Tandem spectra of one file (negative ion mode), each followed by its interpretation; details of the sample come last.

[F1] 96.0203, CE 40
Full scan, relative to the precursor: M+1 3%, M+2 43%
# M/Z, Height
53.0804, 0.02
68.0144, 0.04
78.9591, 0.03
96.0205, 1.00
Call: Ion C3H2N3O-, likely [M-H]- of C3H3N3O; structure open. Elutes at 7.8 min.

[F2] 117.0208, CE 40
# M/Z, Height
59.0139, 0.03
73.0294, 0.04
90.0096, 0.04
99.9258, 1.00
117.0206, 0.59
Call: Likely inorganic or metal-containing ion. Confidence 0.80. The spectrum may be mixed. Elutes at 7.8 min.

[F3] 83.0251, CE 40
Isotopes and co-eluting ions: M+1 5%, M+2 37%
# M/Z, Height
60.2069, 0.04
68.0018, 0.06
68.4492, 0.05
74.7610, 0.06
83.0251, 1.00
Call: Composition C3H3N2O-; not identified further. May be an in-source fragment. Elutes at 7.4 min.

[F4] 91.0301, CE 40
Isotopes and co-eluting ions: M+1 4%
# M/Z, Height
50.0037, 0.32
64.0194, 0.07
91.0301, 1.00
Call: Precursor loses HCN to 64.0194. Ion C5H3N2-, likely [M-H]- of C5H4N2; structure open. Confidence 0.98. Elutes at 8.3 min.
Candidates for C5H4N2 [M-H]-, with the chance of each: 0.21 Pyrrole-2-carbonitrile, N#Cc1ccc[nH]1; 0.07 1H-pyrrole-3-carbonitrile, N#Cc1cc[nH]c1; 0.03 pent-2-enedinitrile, N#CC=CCC#N; 0.69 not listed

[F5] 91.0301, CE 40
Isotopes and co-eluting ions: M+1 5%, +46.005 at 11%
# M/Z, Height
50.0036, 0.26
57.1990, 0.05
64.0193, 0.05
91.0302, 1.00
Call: Precursor loses HCN to 64.0193. Ion C5H3N2-, likely [M-H]- of C5H4N2; structure open. Confidence 0.98. Elutes at 7.5 min.
Candidates for C5H4N2 [M-H]-, with the chance of each: 0.21 Pyrrole-2-carbonitrile, N#Cc1ccc[nH]1; 0.07 1H-pyrrole-3-carbonitrile, N#Cc1cc[nH]c1; 0.03 pent-2-enedinitrile, N#CC=CCC#N; 0.69 not listed

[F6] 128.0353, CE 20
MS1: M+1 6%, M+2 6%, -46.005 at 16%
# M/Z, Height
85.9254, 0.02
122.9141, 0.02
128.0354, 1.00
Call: Composition C5H6NO3-; not identified further. This scan alone may not settle the call. Elutes at 6.8 min.

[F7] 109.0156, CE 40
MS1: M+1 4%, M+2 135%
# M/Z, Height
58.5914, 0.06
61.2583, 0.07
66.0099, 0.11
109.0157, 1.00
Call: Precursor loses HNCO to 66.0099. Best ion formula, uncertain: C3HN4O-. This scan alone may not settle the call. Elutes at 7.2 min.

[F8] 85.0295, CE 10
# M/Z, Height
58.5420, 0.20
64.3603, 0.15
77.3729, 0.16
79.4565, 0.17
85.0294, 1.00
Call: Composition C4H5O2-; not identified further. May be an in-source fragment. The spectrum may be mixed. Elutes at 7.7 min.

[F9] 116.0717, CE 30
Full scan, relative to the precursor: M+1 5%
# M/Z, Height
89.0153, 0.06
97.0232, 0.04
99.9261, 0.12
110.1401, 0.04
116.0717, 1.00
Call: Composition C5H10NO2-; not identified further. Elutes at 7.6 min.

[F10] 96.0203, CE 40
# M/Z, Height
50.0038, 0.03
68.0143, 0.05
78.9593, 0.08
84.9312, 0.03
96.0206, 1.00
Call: Ion C3H2N3O-, likely [M-H]- of C3H3N3O; structure open. The spectrum may be mixed. Elutes at 6.7 min.

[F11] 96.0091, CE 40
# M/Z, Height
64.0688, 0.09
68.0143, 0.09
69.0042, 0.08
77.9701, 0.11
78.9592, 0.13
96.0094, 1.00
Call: Precursor loses CO to 68.0143. Best ion formula, uncertain: C4H2NO2-. The spectrum may be mixed. Elutes at 7.4 min.

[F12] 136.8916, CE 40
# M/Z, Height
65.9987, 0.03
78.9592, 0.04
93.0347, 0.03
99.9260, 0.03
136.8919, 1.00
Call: Likely inorganic or metal-containing ion. This scan alone may not settle the call. Confidence 0.78. Elutes at 6.8 min.

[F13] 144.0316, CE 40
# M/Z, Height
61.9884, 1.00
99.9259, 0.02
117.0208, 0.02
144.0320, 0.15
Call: Best ion formula, uncertain: C6H2N5-. Much of the strong signal is not assigned to this ion. The spectrum may be mixed. Elutes at 7.3 min.

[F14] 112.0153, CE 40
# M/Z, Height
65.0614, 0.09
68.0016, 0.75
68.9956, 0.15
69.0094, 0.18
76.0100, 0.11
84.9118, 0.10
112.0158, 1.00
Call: Ion C3H2N3O2-, likely [M-H]- of C3H3N3O2; structure open. This scan alone may not settle the call. Confidence 0.78. The spectrum may be mixed. Elutes at 7.9 min.
Candidates for C3H3N3O2 [M-H]-, with the chance of each: 0.33 Nitroimidazole, O=[N+]([O-])c1ncc[nH]1; 0.03 5-nitro-1H-imidazole, O=[N+]([O-])c1cnc[nH]1; 0.64 not listed

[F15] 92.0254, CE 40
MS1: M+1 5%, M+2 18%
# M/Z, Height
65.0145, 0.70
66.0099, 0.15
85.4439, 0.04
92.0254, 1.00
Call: Precursor loses HCN to 65.0145. Ion C4H2N3-, likely [M-H]- of C4H3N3; structure open. Confidence 0.99. Elutes at 7.0 min.

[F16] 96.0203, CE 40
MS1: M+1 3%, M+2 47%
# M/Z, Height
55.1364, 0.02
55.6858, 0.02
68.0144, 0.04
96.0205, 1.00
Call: Best ion formula, uncertain: C3H2N3O-. This scan alone may not settle the call. Elutes at 8.3 min.

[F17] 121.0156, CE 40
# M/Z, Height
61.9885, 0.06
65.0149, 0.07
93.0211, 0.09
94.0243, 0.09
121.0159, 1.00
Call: Precursor loses CO to 93.0211. Best ion formula, uncertain: C4HN4O-. This scan alone may not settle the call. Confidence 0.71. The spectrum may be mixed. Elutes at 7.2 min.

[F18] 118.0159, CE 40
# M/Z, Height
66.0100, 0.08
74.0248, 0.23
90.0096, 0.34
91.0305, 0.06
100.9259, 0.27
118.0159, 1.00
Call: Low-mass fragments fit 74.0248 C2H4NO2-. Possible markers: 74.0248 (glycinate). The spectrum may be mixed. Elutes at 7.8 min.

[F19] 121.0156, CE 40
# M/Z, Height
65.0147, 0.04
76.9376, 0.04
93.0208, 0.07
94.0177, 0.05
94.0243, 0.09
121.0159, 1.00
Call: Precursor loses CO to 93.0208. Best ion formula, uncertain: C4HN4O-. The spectrum may be mixed. Elutes at 7.6 min.

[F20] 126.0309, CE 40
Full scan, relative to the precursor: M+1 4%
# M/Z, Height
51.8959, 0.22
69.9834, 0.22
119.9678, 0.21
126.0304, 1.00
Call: Best ion formula, uncertain: C4H4N3O2-. Elutes at 7.2 min.

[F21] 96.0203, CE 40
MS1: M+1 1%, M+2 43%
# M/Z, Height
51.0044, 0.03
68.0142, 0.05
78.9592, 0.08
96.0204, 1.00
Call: Best ion formula, uncertain: C3H2N3O-. Elutes at 7.0 min.

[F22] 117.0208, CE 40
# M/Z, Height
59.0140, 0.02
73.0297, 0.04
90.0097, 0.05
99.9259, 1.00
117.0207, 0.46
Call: Likely inorganic or metal-containing ion. Confidence 0.80. The spectrum may be mixed. Elutes at 6.9 min.

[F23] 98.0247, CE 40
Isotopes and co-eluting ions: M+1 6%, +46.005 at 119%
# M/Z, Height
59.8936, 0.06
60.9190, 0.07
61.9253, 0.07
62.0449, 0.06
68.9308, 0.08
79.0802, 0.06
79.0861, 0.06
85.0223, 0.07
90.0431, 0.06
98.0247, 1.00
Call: Best ion formula, uncertain: C4H4NO2-. Elutes at 6.9 min.

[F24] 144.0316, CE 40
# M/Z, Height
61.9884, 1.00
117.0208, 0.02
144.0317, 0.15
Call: Best ion formula, uncertain: C6H2N5-. Much of the strong signal is not assigned to this ion. The spectrum may be mixed. Elutes at 8.2 min.

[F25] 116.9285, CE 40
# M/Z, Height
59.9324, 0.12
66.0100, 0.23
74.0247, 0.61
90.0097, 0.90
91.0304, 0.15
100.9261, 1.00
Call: Unknown. Elutes at 7.9 min.

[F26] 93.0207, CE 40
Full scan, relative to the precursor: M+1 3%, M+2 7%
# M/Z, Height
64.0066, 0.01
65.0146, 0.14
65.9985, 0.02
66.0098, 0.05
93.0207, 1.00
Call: Precursor loses HCN to 66.0098. Ion C3HN4-, likely [M-H]- of C3H2N4; structure open. Elutes at 7.2 min.

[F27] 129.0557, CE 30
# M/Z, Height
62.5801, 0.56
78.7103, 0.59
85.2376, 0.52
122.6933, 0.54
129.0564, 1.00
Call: Composition C6H9O3-; not identified further. This scan alone may not settle the call. Much of the strong signal is not assigned to this ion. The spectrum may be mixed. Elutes at 7.7 min.

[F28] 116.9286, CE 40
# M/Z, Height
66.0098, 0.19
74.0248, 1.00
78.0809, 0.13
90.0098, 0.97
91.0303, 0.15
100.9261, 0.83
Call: Unassigned. Elutes at 6.9 min.

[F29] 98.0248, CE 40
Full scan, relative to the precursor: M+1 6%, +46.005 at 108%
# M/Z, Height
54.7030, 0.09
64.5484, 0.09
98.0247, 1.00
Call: Best ion formula, uncertain: C4H4NO2-. May be an in-source fragment. Elutes at 8.3 min.

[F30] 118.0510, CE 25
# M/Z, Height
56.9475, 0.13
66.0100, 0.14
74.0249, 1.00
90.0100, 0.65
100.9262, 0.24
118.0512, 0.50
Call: [M-H]- of C4H9NO3; best candidate, uncertain: threonine, CC(O)C(N)C(=O)O. The spectrum may be mixed. Elutes at 7.6 min.

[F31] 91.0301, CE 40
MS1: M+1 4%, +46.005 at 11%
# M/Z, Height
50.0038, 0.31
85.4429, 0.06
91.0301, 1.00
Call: Ion C5H3N2-, likely [M-H]- of C5H4N2; structure open. This scan alone may not settle the call. Confidence 0.91. Elutes at 7.4 min.
Candidates for C5H4N2 [M-H]-, with the chance of each: 0.34 Pyrrole-2-carbonitrile, N#Cc1ccc[nH]1; 0.07 1H-pyrrole-3-carbonitrile, N#Cc1cc[nH]c1; 0.03 pent-2-enedinitrile, N#CC=CCC#N; 0.56 not listed

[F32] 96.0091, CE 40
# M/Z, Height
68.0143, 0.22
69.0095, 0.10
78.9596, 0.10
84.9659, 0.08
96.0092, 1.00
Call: Precursor loses CO to 68.0143. Composition C4H2NO2-; not identified further. The spectrum may be mixed. Elutes at 7.9 min.

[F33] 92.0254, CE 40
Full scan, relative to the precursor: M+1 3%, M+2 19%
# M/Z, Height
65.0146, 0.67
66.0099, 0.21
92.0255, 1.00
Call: Precursor loses HCN to 65.0146. Ion C4H2N3-, likely [M-H]- of C4H3N3; structure open. Confidence 0.99. Elutes at 7.5 min.

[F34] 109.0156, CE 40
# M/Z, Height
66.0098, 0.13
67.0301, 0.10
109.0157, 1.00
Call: Precursor loses HNCO to 66.0098. Ion C3HN4O-, likely [M-H]- of C3H2N4O; structure open. Confidence 0.84. Elutes at 7.8 min.

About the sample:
Instrument: Thermo Orbitrap Exploris 120
Sample metadata: run type: pooled QC; chromatography: HILIC; Atlantis Premier BEH Z-HILIC Column (2.1 × 100 mm, 1.7 μm); material: Tumor cells
Study: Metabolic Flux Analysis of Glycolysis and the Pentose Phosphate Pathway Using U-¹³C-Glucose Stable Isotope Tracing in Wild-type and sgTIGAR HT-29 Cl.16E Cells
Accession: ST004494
